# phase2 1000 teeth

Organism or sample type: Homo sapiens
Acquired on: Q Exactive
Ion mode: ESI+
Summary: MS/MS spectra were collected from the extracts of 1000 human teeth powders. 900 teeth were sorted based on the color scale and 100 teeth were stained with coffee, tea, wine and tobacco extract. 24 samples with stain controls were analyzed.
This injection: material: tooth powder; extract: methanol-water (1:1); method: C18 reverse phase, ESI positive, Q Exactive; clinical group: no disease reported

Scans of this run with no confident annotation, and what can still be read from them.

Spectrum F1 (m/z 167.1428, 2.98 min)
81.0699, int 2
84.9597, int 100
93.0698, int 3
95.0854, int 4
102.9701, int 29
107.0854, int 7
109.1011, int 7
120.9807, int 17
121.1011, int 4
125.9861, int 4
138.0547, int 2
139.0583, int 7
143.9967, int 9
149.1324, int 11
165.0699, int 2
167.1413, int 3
Composition C11H19O+; not identified further. Some main peaks are unassigned, so the spectrum may be mixed.

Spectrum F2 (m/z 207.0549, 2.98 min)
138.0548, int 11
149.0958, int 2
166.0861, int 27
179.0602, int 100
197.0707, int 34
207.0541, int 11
[M+H-H2O]+ of C13H8N2O2, probably phenazine-1-carboxylic acid, O=C(O)c1cccc2nc3ccccc3nc12. Confidence 0.87.
Fragment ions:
  207.0541 precursor
  179.0602 C12H7N2+ loss of CO
Chance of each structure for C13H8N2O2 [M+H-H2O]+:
  phenazine-1-carboxylic acid, O=C(O)c1cccc2nc3ccccc3nc12 0.87
  something else 0.13

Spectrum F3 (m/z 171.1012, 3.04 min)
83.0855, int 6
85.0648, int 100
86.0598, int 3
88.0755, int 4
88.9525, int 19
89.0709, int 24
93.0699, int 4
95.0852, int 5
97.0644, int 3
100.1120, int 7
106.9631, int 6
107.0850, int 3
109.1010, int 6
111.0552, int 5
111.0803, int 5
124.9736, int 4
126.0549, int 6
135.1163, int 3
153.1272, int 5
C9H15O3+; most likely C9H14O3 as [M+H]+. No structure assigned. Confidence 0.74.
Fragment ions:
  111.0803 C7H11O+ loss of C2H4O2
  109.1010 C8H13+ loss of CH2O3
  95.0852 C7H11+ loss of C2H4O3
  85.0648 C5H9O+ loss of C4H6O2
  83.0855 C6H11+ loss of C3H4O3

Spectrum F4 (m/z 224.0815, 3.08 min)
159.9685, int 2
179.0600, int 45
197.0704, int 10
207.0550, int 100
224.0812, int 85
[M+H]+ of C13H9N3O, probably phenazine-1-carboxamide, NC(=O)c1cccc2nc3ccccc3nc12. Class: Diazanaphthalenes. Confidence 0.86.
Fragment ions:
  224.0812 precursor
  207.0550 C13H7N2O+ loss of NH3
  197.0704 C12H9N2O+ loss of HCN
  179.0600 C12H7N2+ loss of CH3NO
Chance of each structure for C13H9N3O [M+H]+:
  phenazine-1-carboxamide, NC(=O)c1cccc2nc3ccccc3nc12 0.86
  something else 0.14

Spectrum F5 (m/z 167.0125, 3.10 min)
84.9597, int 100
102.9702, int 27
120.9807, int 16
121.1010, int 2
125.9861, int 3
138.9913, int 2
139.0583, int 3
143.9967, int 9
Likely inorganic or metal-containing ion. Confidence 0.80.

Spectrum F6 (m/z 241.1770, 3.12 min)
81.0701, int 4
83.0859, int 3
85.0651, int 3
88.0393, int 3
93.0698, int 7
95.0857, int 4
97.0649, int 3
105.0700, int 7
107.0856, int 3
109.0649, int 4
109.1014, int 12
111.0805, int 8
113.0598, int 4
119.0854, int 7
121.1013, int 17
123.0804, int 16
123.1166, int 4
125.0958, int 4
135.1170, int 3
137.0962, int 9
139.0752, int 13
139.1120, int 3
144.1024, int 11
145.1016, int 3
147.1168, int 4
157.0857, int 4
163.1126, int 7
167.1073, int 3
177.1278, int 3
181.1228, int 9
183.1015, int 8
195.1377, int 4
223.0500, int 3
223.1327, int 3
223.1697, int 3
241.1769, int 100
Ion formula probably C12H26NaO3+. This scan alone may not settle the call.

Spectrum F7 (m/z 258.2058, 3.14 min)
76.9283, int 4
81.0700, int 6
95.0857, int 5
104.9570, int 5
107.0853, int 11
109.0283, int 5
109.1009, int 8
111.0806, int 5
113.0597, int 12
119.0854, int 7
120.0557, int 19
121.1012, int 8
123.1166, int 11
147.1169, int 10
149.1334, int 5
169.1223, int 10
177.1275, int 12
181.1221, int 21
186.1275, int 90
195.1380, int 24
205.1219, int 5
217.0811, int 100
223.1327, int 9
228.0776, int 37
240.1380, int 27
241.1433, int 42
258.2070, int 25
Composition C14H28NO3+; not identified further. This scan alone may not settle the call. Some main peaks are unassigned, so the spectrum may be mixed.

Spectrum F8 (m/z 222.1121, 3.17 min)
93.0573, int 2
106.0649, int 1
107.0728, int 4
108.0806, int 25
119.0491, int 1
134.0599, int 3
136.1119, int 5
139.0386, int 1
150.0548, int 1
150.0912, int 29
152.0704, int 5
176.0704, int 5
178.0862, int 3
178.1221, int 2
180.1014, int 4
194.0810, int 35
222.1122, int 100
[M+H]+ of C12H15NO3; best candidate, uncertain: ethyl 4-[acetyl(methyl)amino]benzoate, CCOC(=O)c1ccc(N(C)C(C)=O)cc1. Class: Benzene and substituted derivatives. Confidence 0.59.
Fragment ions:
  222.1122 precursor
  194.0810 C10H12NO3+ loss of C2H4
  180.1014 C10H14NO2+ loss of C2H2O
  178.1221 C11H16NO+ loss of CO2
  178.0862 C10H12NO2+ loss of C2H4O
  176.0704 C10H10NO2+ loss of C2H6O
  152.0704 C8H10NO2+ loss of C4H6O
  150.0912 C9H12NO+ loss of C3H4O2
  136.1119 C9H14N+ loss of C3H2O3
  134.0599 C8H8NO+ loss of C4H8O2
  108.0806 C7H10N+
  107.0728 C7H9N+•
Chance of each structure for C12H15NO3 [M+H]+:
  ethyl 4-[acetyl(methyl)amino]benzoate, CCOC(=O)c1ccc(N(C)C(C)=O)cc1 0.59
  something else 0.41
